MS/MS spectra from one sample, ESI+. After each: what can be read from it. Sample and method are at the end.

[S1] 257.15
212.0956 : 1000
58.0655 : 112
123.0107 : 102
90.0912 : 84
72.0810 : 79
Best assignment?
Low-mass fragments fit 90.0912 C4H12NO+, 72.0810 C4H10N+, 58.0655 C3H8N+. RT = 6 s

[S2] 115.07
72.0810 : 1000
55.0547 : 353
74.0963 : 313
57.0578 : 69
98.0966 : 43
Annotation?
No confident match or formula. RT = 30 s

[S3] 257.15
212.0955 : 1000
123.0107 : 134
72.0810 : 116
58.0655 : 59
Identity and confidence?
Low-mass fragments fit 72.0810 C4H10N+, 58.0655 C3H8N+. RT = 56 s

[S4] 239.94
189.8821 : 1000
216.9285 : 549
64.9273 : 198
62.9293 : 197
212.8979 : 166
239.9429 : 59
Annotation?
Reads as inorganic or metal-containing ion. Estimated probability 0.80. RT = 11 s

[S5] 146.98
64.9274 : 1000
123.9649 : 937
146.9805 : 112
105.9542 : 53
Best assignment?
Reads as inorganic or metal-containing ion. Estimated probability 0.80. RT = 62 s

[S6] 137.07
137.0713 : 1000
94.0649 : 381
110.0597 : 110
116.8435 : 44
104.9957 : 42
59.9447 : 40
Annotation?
Low-mass fragments fit 110.0597 C6H8NO+, 94.0649 C6H8N+. RT = 61 s

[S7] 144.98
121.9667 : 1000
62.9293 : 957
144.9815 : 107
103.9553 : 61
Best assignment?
Reads as inorganic or metal-containing ion. Estimated probability 0.80. RT = 47 s

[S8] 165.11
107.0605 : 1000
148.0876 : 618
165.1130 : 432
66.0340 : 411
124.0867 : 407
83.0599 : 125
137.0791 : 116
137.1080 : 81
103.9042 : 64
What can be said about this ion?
Low-mass fragments fit 83.0599 C4H7N2+. RT = 12 s

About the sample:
Organism: Homo sapiens
Acquired on: Q Exactive
Preparation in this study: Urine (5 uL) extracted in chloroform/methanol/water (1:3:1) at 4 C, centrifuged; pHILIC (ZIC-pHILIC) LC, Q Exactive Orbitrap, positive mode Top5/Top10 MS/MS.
Extract: chloroform/methanol/water (1:3:1)
Clinical group: resistant hypertension patients
Method: pHILIC, Q Exactive, positive mode MS/MS
Smoking: NonSmoker
Material: urine
Study: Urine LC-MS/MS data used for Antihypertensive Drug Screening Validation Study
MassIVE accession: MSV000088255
